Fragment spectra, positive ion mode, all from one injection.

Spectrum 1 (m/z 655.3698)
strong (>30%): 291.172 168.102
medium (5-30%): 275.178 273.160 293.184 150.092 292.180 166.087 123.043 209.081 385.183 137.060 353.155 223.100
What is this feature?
Ion C35H51N4O8+, likely [M+H]+ of C35H50N4O8; structure open. This scan alone may not settle the call. (p = 0.79). Retention 5.3 min.
Peak assignments: 353.155 C25H21O2+; 293.184 C11H25N4O5+; 292.180 C19H22N3+; 291.172 C16H23N2O3+; 273.160 C16H21N2O2+; 168.102 C9H14NO2+; 166.087 C9H12NO2+; 150.092 C9H12NO+

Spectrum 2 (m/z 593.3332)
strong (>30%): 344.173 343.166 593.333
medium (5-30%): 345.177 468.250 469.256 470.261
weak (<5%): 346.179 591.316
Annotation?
Ion C33H45N4O6+, likely [M+H]+ of C33H44N4O6; structure open. (p = 0.73). Retention 4.7 min.
Peak assignments: 593.333 precursor; 468.250 C26H34N3O5+; 343.166 C19H23N2O4+
Structure candidates for C33H44N4O6 [M+H]+, most likely first: CCC1=C(C)C(Cc2[nH]c(C=C3N=C(CC4NC(=O)C(C)C4CC)C(C)=C3CCC(=O)O)c(CCC(=O)O)c2C)NC1=O (in silico), p=0.16; not listed, p=0.84

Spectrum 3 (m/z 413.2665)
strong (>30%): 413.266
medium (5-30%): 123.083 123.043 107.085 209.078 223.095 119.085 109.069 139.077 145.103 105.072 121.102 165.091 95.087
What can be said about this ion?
Best ion formula, uncertain: C24H38NaO4+. This scan alone may not settle the call. (p = 0.83). Retention 6.0 min.
Peak assignments: 413.266 precursor; 165.091 C10H13O2+; 145.103 C11H13+; 139.077 C8H11O2+; 95.087 C7H11+

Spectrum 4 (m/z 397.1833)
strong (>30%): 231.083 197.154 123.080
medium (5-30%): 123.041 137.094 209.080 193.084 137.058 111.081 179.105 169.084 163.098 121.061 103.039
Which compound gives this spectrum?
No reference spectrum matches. Formula: undetermined. Low-mass fragments fit 103.039 C4H7O3+. Retention 5.5 min.

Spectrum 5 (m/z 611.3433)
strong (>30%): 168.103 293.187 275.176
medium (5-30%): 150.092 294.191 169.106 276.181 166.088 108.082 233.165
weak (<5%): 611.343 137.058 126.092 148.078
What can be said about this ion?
Best ion formula, uncertain: C33H47N4O7+. Likely class: Tetrapyrroles and derivatives. (p = 0.85). Retention 5.3 min.
Peak assignments: 611.343 precursor; 293.187 C16H25N2O3+; 275.176 C16H23N2O2+; 233.165 C14H21N2O+; 168.103 C9H14NO2+; 166.088 C9H12NO2+; 150.092 C9H12NO+; 108.082 C7H10N+

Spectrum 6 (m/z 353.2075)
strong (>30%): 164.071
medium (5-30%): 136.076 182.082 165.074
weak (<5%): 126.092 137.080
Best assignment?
Best ion formula, uncertain: C18H29N2O5+. (p = 0.71). Retention 4.5 min.
Peak assignments: 182.082 C9H12NO3+; 164.071 C9H10NO2+; 136.076 C8H10NO+

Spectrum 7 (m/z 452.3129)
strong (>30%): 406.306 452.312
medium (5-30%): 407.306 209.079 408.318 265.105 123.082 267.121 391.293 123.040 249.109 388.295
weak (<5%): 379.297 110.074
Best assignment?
Ion C24H42N3O5+, likely [M+H]+ of C24H41N3O5; structure open. This scan alone may not settle the call. (p = 0.74). Retention 5.3 min.
Peak assignments: 452.312 precursor; 406.306 C23H40N3O3+; 391.293 C23H39N2O3+; 388.295 C23H38N3O2+; 379.297 C22H39N2O3+
Structure candidates for C24H41N3O5 [M+H]+, most likely first: O=C(O)CCCCCCCCCCCCCCCCC(=O)NC(Cc1cnc[nH]1)C(=O)O (in silico), p=0.13; not listed, p=0.87

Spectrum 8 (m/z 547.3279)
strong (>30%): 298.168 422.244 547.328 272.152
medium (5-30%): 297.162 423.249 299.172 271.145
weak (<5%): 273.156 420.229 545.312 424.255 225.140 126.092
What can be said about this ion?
Best ion formula, uncertain: C32H43N4O4+. This scan alone may not settle the call. (p = 0.67). Retention 4.9 min.
Peak assignments: 547.328 precursor; 422.244 C25H32N3O3+; 420.229 C25H30N3O3+; 297.162 C18H21N2O2+; 271.145 C16H19N2O2+

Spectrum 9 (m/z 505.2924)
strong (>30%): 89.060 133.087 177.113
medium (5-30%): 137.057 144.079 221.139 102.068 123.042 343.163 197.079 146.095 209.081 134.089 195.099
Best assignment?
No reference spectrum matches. Formula candidates: C27H41N2O7+ 0.11. Low-mass fragments fit 89.060 C4H9O2+. Possible markers: 89.060 (polyethylene glycol unit). Retention 4.4 min.

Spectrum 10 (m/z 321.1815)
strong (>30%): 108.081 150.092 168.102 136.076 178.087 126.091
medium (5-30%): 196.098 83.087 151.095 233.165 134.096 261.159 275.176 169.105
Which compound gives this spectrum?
Ion C17H25N2O4+, likely [M+H]+ of C17H24N2O4; structure open. (p = 0.90). Retention 4.5 min.
Peak assignments: 275.176 C16H23N2O2+; 261.159 C15H21N2O2+; 233.165 C14H21N2O+; 196.098 C10H14NO3+; 178.087 C10H12NO2+; 168.102 C9H14NO2+; 150.092 C9H12NO+; 136.076 C8H10NO+; 134.096 C9H12N+; 126.091 C7H12NO+; 108.081 C7H10N+; 83.087 C6H11+

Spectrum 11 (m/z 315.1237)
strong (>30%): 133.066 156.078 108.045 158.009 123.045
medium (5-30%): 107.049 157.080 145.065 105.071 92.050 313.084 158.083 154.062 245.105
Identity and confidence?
Best ion formula, uncertain: C18H19O5+. (p = 0.69). Retention 4.3 min.
Peak assignments: 145.065 C10H9O+; 133.066 C9H9O+; 107.049 C7H7O+; 105.071 C8H9+
Structure candidates for C18H18O5 [M+H]+, most likely first: 6-Hydroxyenterolactone, O=C1OCC(Cc2cccc(O)c2)C1Cc1cc(O)ccc1O, p=0.08; 5-Hydroxyenterolactone, O=C1OCC(Cc2cccc(O)c2)C1Cc1cc(O)cc(O)c1, p=0.06; 7-Hydroxyenterolactone, O=C1OCC(Cc2cccc(O)c2)C1C(O)c1cccc(O)c1, p=0.06; 2'-Hydroxyenterolactone, O=C1OCC(Cc2cccc(O)c2O)C1Cc1cccc(O)c1, p=0.05; 4'-Hydroxyenterolactone, O=C1OCC(Cc2ccc(O)c(O)c2)C1Cc1cccc(O)c1, p=0.04; not listed, p=0.71

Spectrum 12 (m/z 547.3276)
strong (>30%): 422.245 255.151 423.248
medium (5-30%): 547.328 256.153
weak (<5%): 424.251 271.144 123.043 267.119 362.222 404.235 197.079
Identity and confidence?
Ion C32H43N4O4+, likely [M+H]+ of C32H42N4O4; structure open. (p = 0.80). Retention 5.7 min.
Peak assignments: 547.328 precursor; 422.245 C25H32N3O3+; 271.144 C16H19N2O2+; 255.151 C16H19N2O+

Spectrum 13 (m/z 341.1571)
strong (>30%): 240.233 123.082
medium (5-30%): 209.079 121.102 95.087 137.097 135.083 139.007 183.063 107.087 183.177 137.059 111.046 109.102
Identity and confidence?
Best ion formula, uncertain: C15H26NaO7+. The call may need more than this one scan. Much of the strong signal is not assigned to this ion. Retention 5.8 min.

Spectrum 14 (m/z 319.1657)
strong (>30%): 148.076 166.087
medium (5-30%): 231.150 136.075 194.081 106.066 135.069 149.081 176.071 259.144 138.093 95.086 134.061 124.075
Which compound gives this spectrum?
Ion C17H23N2O4+, likely [M+H]+ of C17H22N2O4; structure open. (p = 0.84). Retention 4.6 min.
Peak assignments: 259.144 C15H19N2O2+; 231.150 C14H19N2O+; 194.081 C10H12NO3+; 176.071 C10H10NO2+; 166.087 C9H12NO2+; 148.076 C9H10NO+; 138.093 C8H12NO+; 136.075 C8H10NO+; 134.061 C8H8NO+; 124.075 C7H10NO+; 106.066 C7H8N+; 95.086 C7H11+

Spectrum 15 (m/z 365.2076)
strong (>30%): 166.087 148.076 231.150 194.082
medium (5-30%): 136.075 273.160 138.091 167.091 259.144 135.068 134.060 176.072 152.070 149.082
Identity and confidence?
Best ion formula, uncertain: C19H29N2O5+. (p = 0.75). Retention 4.7 min.
Peak assignments: 273.160 C16H21N2O2+; 259.144 C15H19N2O2+; 231.150 C14H19N2O+; 194.082 C10H12NO3+; 176.072 C10H10NO2+; 166.087 C9H12NO2+; 152.070 C8H10NO2+; 149.082 C6H13O4+; 148.076 C9H10NO+; 138.091 C8H12NO+; 136.075 C8H10NO+; 134.060 C8H8NO+

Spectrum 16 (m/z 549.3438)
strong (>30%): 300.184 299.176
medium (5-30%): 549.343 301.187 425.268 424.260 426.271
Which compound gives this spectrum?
Ion C32H45N4O4+, likely [M+H]+ of C32H44N4O4; structure open. Likely class: Tetrapyrroles and derivatives. This scan alone may not settle the call. (p = 0.89). Retention 5.1 min.
Peak assignments: 549.343 precursor; 425.268 C27H37O4+; 424.260 C25H34N3O3+; 299.176 C18H23N2O2+

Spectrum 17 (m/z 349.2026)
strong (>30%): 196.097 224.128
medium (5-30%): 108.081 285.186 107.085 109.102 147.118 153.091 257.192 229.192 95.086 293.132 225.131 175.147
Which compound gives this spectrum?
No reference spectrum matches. Formula: undetermined. Mass differences fit CH2O2 + H2O to 285.186. Low-mass fragments fit 147.118 C11H15+, 109.102 C8H13+, 95.086 C7H11+. Retention 4.9 min.

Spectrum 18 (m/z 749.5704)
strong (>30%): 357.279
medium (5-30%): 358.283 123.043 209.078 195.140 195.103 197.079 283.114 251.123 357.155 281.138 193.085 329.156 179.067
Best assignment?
Best ion formula, uncertain: C48H77O6+. (p = 0.79). Retention 6.1 min.
Peak assignments: 357.279 C24H37O2+; 329.156 C23H21O2+; 283.114 C21H15O+; 281.138 C15H21O5+; 195.140 C12H19O2+; 195.103 C11H15O3+; 193.085 C11H13O3+

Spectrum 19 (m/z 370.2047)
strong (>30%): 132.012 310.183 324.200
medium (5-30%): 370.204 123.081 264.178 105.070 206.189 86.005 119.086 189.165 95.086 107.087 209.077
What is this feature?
Ion C19H32NO4S+, likely [M+H]+ of C19H31NO4S; structure open. Likely class: Carboxylic acids and derivatives. (p = 0.84). Retention 5.7 min.
Peak assignments: 370.204 precursor; 324.200 C18H30NO2S+; 310.183 C17H28NO2S+; 206.189 C14H24N+; 189.165 C14H21+; 132.012 C4H6NO2S+; 119.086 C9H11+; 107.087 C8H11+; 105.070 C8H9+; 95.086 C7H11+; 86.005 C3H4NS+

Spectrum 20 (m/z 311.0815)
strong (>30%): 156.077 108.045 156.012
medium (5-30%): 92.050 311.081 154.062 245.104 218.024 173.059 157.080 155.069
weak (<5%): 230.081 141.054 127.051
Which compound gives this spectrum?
Likely Sulfadimethoxine, COc1cc(NS(=O)(=O)c2ccc(N)cc2)nc(OC)n1 (C12H14N4O4S, [M+H]+). Likely class: Benzene and substituted derivatives. (p = 0.79). Retention 4.4 min.
Peak assignments: 311.081 precursor; 245.104 C12H13N4O2+; 218.024 C6H8N3O4S+ from *S(=O)(=O)Nc1cc(OC)nc(OC)n1; 156.077 C6H10N3O2+ from *Nc1cc(OC)nc(OC)n1; 156.012 C6H6NO2S+ from *S(=O)(=O)c1ccc(N)cc1; 154.062 C6H8N3O2+ from *Nc1cc(OC)nc(OC)n1; 127.051 C5H7N2O2+; 108.045 C6H6NO+; 92.050 C6H6N+ from *c1ccc(N)cc1
Structure candidates for C12H14N4O4S [M+H]+, most likely first: Sulfadimethoxine, COc1cc(NS(=O)(=O)c2ccc(N)cc2)nc(OC)n1, p=0.79; sulphamoprine, COc1cc(OC)nc(NS(=O)(=O)c2ccc(N)cc2)n1, p=0.09; Sulfadoxine, COc1ncnc(NS(=O)(=O)c2ccc(N)cc2)c1OC, p=0.05; not listed, p=0.07

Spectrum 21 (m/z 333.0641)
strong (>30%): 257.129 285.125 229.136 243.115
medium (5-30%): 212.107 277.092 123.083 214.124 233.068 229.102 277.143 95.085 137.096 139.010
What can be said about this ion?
Ion formula C12H14N4NaO4S+; adduct and structure open. Another ion of the same compound would help confirm this. Much of the strong signal is not assigned to this ion. Retention 4.4 min.

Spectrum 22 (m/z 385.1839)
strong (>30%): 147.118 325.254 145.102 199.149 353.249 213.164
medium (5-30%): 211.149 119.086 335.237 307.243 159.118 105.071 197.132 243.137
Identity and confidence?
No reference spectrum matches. Formula: undetermined. Low-mass fragments fit 159.118 C12H15+, 147.118 C11H15+, 145.102 C11H13+, 119.086 C9H11+, 105.071 C8H9+. Retention 6.2 min.

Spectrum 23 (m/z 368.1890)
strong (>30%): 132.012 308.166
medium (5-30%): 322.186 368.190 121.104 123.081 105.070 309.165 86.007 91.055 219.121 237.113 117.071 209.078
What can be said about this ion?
Best ion formula, uncertain: C19H30NO4S+. (p = 0.60). Retention 5.4 min.
Peak assignments: 368.190 precursor; 322.186 C18H28NO2S+; 308.166 C17H26NO2S+; 219.121 C14H19S+; 132.012 C4H6NO2S+; 117.071 C9H9+; 105.070 C8H9+; 91.055 C7H7+; 86.007 C3H4NS+

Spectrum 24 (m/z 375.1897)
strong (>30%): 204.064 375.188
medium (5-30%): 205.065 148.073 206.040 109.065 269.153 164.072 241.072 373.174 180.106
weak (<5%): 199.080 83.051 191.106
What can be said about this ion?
Best ion formula, uncertain: C18H28N2NaO5+. Another ion of the same compound would help confirm this. (p = 0.70). Retention 4.5 min.
Peak assignments: 375.188 precursor; 164.072 C9H10NO2+; 148.073 C7H11NNaO+; 109.065 C7H9O+; 83.051 C5H7O+

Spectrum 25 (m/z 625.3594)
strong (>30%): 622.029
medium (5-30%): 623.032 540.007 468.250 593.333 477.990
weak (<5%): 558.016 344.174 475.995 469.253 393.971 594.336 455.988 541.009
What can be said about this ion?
Ion formula C34H49N4O7+; adduct and structure open. This scan alone may not settle the call. Much of the strong signal is not assigned to this ion. Retention 4.7 min.

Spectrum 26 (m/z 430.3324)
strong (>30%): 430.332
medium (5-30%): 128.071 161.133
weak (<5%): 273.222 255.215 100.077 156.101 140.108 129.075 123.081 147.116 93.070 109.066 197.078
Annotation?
Ion C27H44NO3+, likely [M+H]+ of C27H43NO3; structure open. Likely class: Steroids and steroid derivatives. (p = 0.84). Retention 4.8 min.
Peak assignments: 430.332 precursor; 273.222 C19H29O+; 161.133 C12H17+; 156.101 C8H14NO2+; 147.116 C11H15+; 140.108 C8H14NO+; 128.071 C6H10NO2+; 109.066 C7H9O+; 100.077 C5H10NO+; 93.070 C7H9+

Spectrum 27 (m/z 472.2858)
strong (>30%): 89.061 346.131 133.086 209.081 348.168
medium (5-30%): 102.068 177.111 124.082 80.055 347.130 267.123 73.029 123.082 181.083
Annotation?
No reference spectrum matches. Formula: undetermined. Low-mass fragments fit 89.061 C4H9O2+, 73.029 C3H5O2+. Possible markers: 89.061 (polyethylene glycol unit). Retention 4.4 min.

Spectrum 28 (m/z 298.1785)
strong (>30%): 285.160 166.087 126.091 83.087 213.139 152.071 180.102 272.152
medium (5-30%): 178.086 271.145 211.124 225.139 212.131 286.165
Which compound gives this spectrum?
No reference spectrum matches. Formula: undetermined. Low-mass fragments fit 83.087 C6H11+. Retention 4.7 min.

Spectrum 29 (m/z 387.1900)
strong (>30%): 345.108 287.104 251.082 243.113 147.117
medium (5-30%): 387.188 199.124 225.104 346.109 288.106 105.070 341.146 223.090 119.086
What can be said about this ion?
Best ion formula, uncertain: C19H28N2NaO5+. Another ion of the same compound would help confirm this. Retention 4.6 min.

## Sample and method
Source given for the study: Homo sapiens
Instrument: maXis
Study design: A foodomics reference dataset profiling metabolites of many foods, beverages, feces and plasma by untargeted LC-MS/MS. Each run is a different food item, so there is no designed comparison between conditions.
Method: C18 RP-UHPLC, positive polarity, Bruker maXis Impact
Extract: ethanol
Project: CIAO C18-LC-MS/MS Positive Polarity
